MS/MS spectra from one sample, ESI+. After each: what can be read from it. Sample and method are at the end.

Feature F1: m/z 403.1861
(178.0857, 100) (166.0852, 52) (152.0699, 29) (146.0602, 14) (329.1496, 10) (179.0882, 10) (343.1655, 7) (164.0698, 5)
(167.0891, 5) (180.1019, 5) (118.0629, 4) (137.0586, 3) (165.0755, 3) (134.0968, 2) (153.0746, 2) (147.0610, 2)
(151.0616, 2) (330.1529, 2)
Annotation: Best ion formula, uncertain: C21H27N2O6+. Estimated probability 0.77. Observed at 4.9 min.
Possible structures for C21H26N2O6 [M+H]+ (probability): COC(=O)CCc1c(Cc2[nH]c(C=O)c(C)c2CCC(=O)OC)[nH]c(C=O)c1C: 0.12; none of these: 0.88
Peak assignments: m/z 343.1655 C19H23N2O4+ loss of C2H4O2; m/z 329.1496 C18H21N2O4+ loss of C3H6O2; m/z 180.1019 C10H14NO2+; m/z 178.0857 C10H12NO2+; m/z 166.0852 C9H12NO2+; m/z 152.0699 C8H10NO2+; m/z 146.0602 C9H8NO+

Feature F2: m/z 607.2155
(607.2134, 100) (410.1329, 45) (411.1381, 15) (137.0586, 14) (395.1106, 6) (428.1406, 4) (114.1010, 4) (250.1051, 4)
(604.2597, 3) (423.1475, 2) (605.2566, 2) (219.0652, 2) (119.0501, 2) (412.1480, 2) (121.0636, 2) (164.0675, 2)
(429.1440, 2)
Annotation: C31H36NaO11+; most likely C31H36O11 as [M+Na]+. No structure assigned. Estimated probability 0.90. Observed at 4.9 min.
Possible structures for C31H36O11 [M+Na]+ (probability): buddlenol B, COc1cc(C(O)C(CO)Oc2c(OC)cc(C3Oc4c(OC)cc(C=CCO)cc4C3CO)cc2OC)ccc1O: 0.25; Hedyotol C, COc1cc(C(O)C(CO)Oc2c(OC)cc(C3OCC4C(c5ccc(O)c(OC)c5)OCC34)cc2OC)ccc1O: 0.23; none of these: 0.52
Peak assignments: m/z 607.2134 precursor; m/z 219.0652 C12H11O4+

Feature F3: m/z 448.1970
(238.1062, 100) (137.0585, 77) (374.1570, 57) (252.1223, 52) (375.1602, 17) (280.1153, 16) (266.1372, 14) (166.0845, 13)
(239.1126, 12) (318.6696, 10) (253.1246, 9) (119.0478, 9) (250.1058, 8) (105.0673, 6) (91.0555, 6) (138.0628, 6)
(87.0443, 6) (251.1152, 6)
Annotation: Best ion formula, uncertain: C23H30NO8+. Estimated probability 0.70. Observed at 5.0 min.
Peak assignments: m/z 374.1570 C20H24NO6+ loss of C3H6O2; m/z 280.1153 C14H18NO5+; m/z 266.1372 C14H20NO4+; m/z 252.1223 C13H18NO4+; m/z 250.1058 C13H16NO4+; m/z 239.1126 C9H19O7+; m/z 238.1062 C12H16NO4+; m/z 166.0845 C9H12NO2+; m/z 119.0478 C8H7O+; m/z 87.0443 C4H7O2+

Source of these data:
Source given for the study: food metagenome
MS platform: maXis
Study design: Food and beverage samples from Italy, including plants, insects, dairy and processed foods, were profiled by untargeted LC-MS/MS after ethanol-water extraction. The design is a survey of many food types, with no treatment groups.
Sample metadata: extract: ethanol-water (19:1); material: tomato cherry tomato sauce; method: C18 reverse phase, positive ESI, maXis Impact HD; food source: plant
Dataset: GFOP - Food - Italy - Italy plate2
